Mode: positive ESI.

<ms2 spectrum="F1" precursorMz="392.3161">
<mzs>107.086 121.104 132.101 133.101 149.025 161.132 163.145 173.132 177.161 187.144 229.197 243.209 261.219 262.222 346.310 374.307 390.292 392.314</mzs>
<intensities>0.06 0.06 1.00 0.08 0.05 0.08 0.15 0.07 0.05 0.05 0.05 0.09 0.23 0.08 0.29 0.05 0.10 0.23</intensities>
<ion>"C8H11+" "" "C6H14NO2+" "C10H13+" "" "C12H17+" "" "C13H17+" "" "" "" "C18H27+ (C6H15NO3 lost)" "C18H29O+ (C6H13NO2 lost)" "" "C23H40NO+ (CH2O2 lost)" "C24H40NO2+ (H2O lost)" "" "C24H42NO3+ (precursor)"</ion>
</ms2>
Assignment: Likely formula C24H41NO3 ([M+H]+, ion C24H42NO3+). Likely class: Carboxylic acids and derivatives. tR 8.9 min.

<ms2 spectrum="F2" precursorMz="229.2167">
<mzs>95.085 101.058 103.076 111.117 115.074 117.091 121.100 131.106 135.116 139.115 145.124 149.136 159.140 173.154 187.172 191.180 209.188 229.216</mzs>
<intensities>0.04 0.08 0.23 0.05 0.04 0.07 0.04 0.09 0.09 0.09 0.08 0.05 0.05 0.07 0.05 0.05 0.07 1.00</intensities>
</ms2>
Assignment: The ion is C14H29O2+. A better scan would help confirm this. tR 8.9 min.

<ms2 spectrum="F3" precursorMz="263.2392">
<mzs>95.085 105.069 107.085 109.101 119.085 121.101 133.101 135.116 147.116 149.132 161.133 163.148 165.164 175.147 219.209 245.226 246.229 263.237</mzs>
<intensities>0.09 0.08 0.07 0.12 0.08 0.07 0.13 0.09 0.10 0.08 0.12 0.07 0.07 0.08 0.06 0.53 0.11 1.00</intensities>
<ion>"C7H11+ (C11H20O lost)" "C8H9+ (C10H22O lost)" "C8H11+ (C10H20O lost)" "C8H13+ (C10H18O lost)" "C9H11+ (C9H20O lost)" "C9H13+ (C9H18O lost)" "C10H13+ (C8H18O lost)" "C10H15+ (C8H16O lost)" "C11H15+ (C7H16O lost)" "C11H17+ (C7H14O lost)" "C12H17+ (C6H14O lost)" "C12H19+ (C6H12O lost)" "C12H21+ (C6H10O lost)" "C13H19+ (C5H12O lost)" "C16H27+ (C2H4O lost)" "C18H29+ (H2O lost)" "" "C18H31O+ (precursor)"</ion>
</ms2>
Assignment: Ion formula probably C18H31O+. tR 9.0 min.

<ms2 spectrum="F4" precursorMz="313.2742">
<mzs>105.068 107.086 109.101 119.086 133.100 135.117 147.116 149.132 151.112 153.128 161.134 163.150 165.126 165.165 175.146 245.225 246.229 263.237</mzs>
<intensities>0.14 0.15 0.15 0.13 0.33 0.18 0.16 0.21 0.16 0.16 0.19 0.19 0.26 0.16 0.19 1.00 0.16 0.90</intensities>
<ion>"" "C8H11+" "C8H13+" "C9H11+ (C10H26O3 lost)" "" "C10H15+ (C9H22O3 lost)" "" "C11H17+ (C8H20O3 lost)" "C10H15O+ (C9H22O2 lost)" "C10H17O+ (C9H20O2 lost)" "" "" "C11H17O+ (C8H20O2 lost)" "" "" "C18H29+ (CH8O3 lost)" "" "C18H31O+ (CH6O2 lost)"</ion>
</ms2>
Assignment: A weak lead: FA 18:1;O methyl ester, C19H36O3, [M+H]+. tR 9.0 min.

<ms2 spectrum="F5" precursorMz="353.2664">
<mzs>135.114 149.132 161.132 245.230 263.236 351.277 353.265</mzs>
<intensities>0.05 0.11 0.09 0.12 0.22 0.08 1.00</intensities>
<ion>"" "C11H17+" "C12H17+ (C7H21NaO4 lost)" "" "C18H31O+ (CH7NaO3 lost)" "" "C19H38NaO4+ (precursor)"</ion>
</ms2>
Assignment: Ion formula probably C19H38NaO4+. Another ion of the same compound would help confirm this. tR 9.1 min.

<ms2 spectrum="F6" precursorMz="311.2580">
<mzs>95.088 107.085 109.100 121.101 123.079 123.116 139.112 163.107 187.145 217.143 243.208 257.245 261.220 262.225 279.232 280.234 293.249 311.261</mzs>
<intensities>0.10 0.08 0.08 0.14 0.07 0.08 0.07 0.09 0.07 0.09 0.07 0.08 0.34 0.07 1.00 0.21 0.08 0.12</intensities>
<ion>"" "C8H11+" "C8H13+" "C9H13+ (C10H22O3 lost)" "C8H11O+ (C11H24O2 lost)" "C9H15+ (C10H20O3 lost)" "C9H15O+ (C10H20O2 lost)" "" "" "" "" "" "C18H29O+ (CH6O2 lost)" "" "C18H31O2+ (CH4O lost)" "" "" "C19H35O3+ (precursor)"</ion>
</ms2>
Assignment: A weak lead: FA 18:2;O methyl ester, C19H34O3, [M+H]+. tR 9.2 min.

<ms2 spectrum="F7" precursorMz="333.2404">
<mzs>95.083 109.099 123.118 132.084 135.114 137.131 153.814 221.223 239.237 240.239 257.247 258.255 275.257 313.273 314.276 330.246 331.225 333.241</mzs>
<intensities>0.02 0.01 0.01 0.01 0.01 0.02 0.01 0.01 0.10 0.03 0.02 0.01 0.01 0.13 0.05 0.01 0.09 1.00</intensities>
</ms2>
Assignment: The ion is C19H34NaO3+. Another ion of the same compound would help confirm this. tR 9.3 min.

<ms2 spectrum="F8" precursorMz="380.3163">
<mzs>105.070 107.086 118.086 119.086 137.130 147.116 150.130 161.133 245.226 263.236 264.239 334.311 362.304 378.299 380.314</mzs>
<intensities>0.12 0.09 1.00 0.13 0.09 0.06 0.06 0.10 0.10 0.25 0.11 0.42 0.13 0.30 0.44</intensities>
<ion>"C8H9+" "" "C5H12NO2+" "C9H11+" "" "C11H15+" "" "C12H17+" "C18H29+ (C5H13NO3 lost)" "C18H31O+ (C5H11NO2 lost)" "" "C22H40NO+ (CH2O2 lost)" "C23H40NO2+ (H2O lost)" "" "C23H42NO3+ (precursor)"</ion>
</ms2>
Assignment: Likely formula C23H41NO3 ([M+H]+, ion C23H42NO3+). Likely class: Carboxylic acids and derivatives. tR 9.3 min.

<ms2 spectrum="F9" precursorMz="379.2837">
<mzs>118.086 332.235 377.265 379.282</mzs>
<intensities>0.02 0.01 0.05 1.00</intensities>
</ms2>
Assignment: Ion formula probably C21H40NaO4+. A better scan would help confirm this. tR 9.3 min.

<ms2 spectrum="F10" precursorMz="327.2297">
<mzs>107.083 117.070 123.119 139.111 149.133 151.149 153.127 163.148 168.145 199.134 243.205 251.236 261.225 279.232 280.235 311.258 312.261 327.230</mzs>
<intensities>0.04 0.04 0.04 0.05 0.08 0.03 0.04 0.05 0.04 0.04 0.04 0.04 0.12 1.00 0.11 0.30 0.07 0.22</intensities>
<ion>"" "" "" "C9H15O+ (C11H17NaO lost)" "C11H17+ (C9H15NaO2 lost)" "" "C10H17O+ (C10H15NaO lost)" "C12H19+ (C8H13NaO2 lost)" "" "" "" "C17H31O+ (C3HNaO lost)" "" "C18H31O2+ (C2HNa lost)" "" "" "" "C20H32NaO2+ (precursor)"</ion>
</ms2>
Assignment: Ion formula probably C20H32NaO2+. tR 9.4 min.
Candidates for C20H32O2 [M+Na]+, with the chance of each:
- mestanolone, CC12CCC(=O)CC1CCC1C2CCC2(C)C1CCC2(C)O 0.38
- 13-Epi-2-oxo-kolavelool, C=CC(C)(O)CCC1(C)C(C)CCC2(C)C(C)=CC(=O)CC21 0.06
- something else 0.56

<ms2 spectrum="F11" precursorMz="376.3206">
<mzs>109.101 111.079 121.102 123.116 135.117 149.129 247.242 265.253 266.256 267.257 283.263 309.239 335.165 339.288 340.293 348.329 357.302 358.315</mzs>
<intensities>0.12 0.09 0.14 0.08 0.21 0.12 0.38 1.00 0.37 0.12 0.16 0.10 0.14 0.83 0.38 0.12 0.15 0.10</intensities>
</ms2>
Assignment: Ion formula probably C24H42NO2+. tR 9.4 min.

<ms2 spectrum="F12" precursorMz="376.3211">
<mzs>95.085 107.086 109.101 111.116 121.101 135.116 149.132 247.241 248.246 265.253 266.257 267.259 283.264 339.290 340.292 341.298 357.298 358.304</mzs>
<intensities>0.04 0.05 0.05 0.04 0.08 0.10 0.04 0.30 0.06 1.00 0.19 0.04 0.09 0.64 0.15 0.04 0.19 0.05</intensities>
<ion>"C7H11+" "C8H11+" "C8H13+" "C8H15+" "C9H13+" "C10H15+" "" "C18H31+ (C6H11NO2 lost)" "" "C18H33O+ (C6H9NO lost)" "" "" "C18H35O2+ (C6H7N lost)" "C24H37N+•" "" "" "" ""</ion>
</ms2>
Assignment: Ion formula probably C24H42NO2+. tR 9.4 min.

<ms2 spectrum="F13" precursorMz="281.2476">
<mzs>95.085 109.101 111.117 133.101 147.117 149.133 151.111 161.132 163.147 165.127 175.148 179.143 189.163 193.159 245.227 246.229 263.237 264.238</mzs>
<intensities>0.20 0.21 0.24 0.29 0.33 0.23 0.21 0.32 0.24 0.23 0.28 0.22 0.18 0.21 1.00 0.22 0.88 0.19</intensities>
<ion>"C7H11+ (C11H22O2 lost)" "C8H13+ (C10H20O2 lost)" "C8H15+ (C10H18O2 lost)" "C10H13+ (C8H20O2 lost)" "C11H15+ (C7H18O2 lost)" "C11H17+ (C7H16O2 lost)" "C10H15O+ (C8H18O lost)" "" "C12H19+ (C6H14O2 lost)" "C11H17O+ (C7H16O lost)" "" "C12H19O+ (C6H14O lost)" "" "C13H21O+ (C5H12O lost)" "C18H29+ (2 H2O lost)" "" "C18H31O+ (H2O lost)" ""</ion>
</ms2>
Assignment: Likely formula C18H32O2 ([M+H]+, ion C18H33O2+). tR 9.5 min.

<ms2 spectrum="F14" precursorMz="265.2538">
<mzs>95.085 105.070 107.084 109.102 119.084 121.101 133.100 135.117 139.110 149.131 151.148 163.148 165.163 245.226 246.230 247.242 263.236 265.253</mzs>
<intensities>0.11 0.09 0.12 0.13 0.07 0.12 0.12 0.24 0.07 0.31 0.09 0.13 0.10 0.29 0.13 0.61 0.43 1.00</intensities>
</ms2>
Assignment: The ion is C18H33O+. tR 9.5 min.

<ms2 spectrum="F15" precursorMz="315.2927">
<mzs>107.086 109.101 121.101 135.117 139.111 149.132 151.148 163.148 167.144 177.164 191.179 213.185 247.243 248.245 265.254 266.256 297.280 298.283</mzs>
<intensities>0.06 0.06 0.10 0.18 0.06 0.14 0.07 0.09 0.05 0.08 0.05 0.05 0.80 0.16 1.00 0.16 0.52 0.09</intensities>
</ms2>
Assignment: Low-mass fragments fit 109.101 C8H13+, 107.086 C8H11+. Formula: undetermined. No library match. tR 9.5 min.

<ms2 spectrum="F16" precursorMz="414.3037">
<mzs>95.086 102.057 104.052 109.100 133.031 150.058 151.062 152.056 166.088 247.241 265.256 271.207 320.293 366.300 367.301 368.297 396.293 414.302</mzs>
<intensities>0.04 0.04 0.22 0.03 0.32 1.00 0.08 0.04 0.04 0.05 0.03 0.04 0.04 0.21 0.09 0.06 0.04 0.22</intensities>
<ion>"" "" "C4H10NS+" "" "C5H9O2S+" "C5H12NO2S+" "" "" "C6H16NO2S+" "C18H31+ (C5H13NO3S lost)" "" "" "" "C22H40NO3+ (CH4S lost)" "" "C22H42NOS+ (CH2O2 lost)" "C23H42NO2S+ (H2O lost)" "C23H44NO3S+ (precursor)"</ion>
</ms2>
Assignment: A weak lead: FA 18:1 amide of methionine, C23H43NO3S, [M+H]+. tR 9.6 min.

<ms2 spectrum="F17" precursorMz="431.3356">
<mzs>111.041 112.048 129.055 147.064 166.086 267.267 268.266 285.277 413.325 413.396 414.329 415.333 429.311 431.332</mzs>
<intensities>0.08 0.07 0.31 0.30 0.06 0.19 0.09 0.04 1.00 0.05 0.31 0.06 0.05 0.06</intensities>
<ion>"" "" "C6H9O3+" "C6H11O4+" "" "C18H35O+ (C6H12O5 lost)" "" "C18H37O2+ (C6H10O4 lost)" "C24H45O5+ (H2O lost)" "" "" "" "" "C24H47O6+ (precursor)"</ion>
</ms2>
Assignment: Ion formula probably C24H47O6+. tR 9.6 min.

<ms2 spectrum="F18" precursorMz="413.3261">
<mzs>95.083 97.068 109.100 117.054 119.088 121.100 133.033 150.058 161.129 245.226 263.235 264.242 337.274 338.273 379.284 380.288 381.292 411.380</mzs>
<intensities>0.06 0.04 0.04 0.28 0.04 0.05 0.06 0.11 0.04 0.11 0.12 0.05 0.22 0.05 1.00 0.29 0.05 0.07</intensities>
<ion>"" "" "" "C5H9O3+" "" "" "" "" "" "" "" "" "C21H37O3+ (C3H8O2 lost)" "" "C23H39O4+ (CH6O lost)" "" "" ""</ion>
</ms2>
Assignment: Ion formula probably C24H45O5+. Another ion of the same compound would help confirm this. tR 9.7 min.

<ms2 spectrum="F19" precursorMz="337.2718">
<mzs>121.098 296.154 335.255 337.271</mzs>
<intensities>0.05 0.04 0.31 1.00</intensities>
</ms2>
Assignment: Ion formula probably C19H38NaO3+. tR 9.7 min.

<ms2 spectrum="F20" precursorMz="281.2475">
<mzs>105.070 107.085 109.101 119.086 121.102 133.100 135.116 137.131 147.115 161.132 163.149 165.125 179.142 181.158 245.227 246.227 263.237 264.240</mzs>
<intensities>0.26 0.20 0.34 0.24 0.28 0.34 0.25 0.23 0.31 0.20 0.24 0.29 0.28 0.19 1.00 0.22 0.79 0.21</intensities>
<ion>"C8H9+ (C10H24O2 lost)" "C8H11+ (C10H22O2 lost)" "C8H13+ (C10H20O2 lost)" "C9H11+ (C9H22O2 lost)" "C9H13+ (C9H20O2 lost)" "C10H13+ (C8H20O2 lost)" "C10H15+ (C8H18O2 lost)" "" "" "" "" "" "C12H19O+ (C6H14O lost)" "C12H21O+ (C6H12O lost)" "C18H29+ (2 H2O lost)" "" "C18H31O+ (H2O lost)" ""</ion>
</ms2>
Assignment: Likely formula C18H32O2 ([M+H]+, ion C18H33O2+). tR 9.7 min.

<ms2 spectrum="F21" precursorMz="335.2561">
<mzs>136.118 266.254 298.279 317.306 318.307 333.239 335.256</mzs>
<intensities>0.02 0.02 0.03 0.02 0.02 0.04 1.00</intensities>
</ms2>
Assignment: Ion formula probably C19H36NaO3+. Another ion of the same compound would help confirm this. tR 9.8 min.

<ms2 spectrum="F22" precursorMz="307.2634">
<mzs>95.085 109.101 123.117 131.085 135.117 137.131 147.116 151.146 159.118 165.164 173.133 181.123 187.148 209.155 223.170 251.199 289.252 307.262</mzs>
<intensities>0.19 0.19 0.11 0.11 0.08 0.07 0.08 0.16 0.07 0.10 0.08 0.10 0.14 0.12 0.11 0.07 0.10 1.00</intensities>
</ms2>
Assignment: The ion is C20H35O2+. tR 9.8 min.

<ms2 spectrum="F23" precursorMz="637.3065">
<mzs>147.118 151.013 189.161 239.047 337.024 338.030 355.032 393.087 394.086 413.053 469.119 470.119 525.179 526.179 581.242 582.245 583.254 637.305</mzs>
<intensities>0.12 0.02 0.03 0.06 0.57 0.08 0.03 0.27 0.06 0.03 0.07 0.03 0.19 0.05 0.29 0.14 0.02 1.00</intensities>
<ion>"C11H15+" "" "" "C11H12O4P+" "" "" "" "C15H23O8P2+" "" "C17H19O8P2+" "C21H27O8P2+ (C12H24 lost)" "" "C25H35O8P2+ (C8H16 lost)" "" "C29H43O8P2+ (C4H8 lost)" "" "" "C33H51O8P2+ (precursor)"</ion>
</ms2>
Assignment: Ion formula probably C33H51O8P2+. tR 9.8 min.
Candidates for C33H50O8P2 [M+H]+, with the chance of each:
- CC(C)(C)c1ccc(OP2(=O)OCC3(CO2)COP(=O)(Oc2ccc(C(C)(C)C)cc2C(C)(C)C)OC3)c(C(C)(C)C)c1 0.47
- something else 0.53

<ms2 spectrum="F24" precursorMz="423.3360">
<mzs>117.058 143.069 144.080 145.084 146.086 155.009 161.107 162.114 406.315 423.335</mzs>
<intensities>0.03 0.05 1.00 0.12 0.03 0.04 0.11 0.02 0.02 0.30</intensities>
<ion>"" "" "C10H10N+" "" "" "" "C10H13N2+" "" "" "C28H43N2O+ (precursor)"</ion>
</ms2>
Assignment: A weak lead: FA 18:2 amide of tryptamine, C28H42N2O, [M+H]+. tR 9.9 min.

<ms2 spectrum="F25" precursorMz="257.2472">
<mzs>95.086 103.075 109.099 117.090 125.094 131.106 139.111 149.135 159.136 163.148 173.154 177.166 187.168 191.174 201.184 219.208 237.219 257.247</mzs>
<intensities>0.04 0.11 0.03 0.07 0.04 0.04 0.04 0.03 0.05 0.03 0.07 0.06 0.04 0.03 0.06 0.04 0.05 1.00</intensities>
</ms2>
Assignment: Likely formula C16H32O2 ([M+H]+, ion C16H33O2+). tR 9.9 min.

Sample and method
Source: Homo sapiens
MS platform: maXis
Study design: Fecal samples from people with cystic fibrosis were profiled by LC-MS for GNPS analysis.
This injection: material: feces; clinical group: cystic fibrosis
Project: CF Fecal study
Keywords: cystic fibrosis, fecal
MassIVE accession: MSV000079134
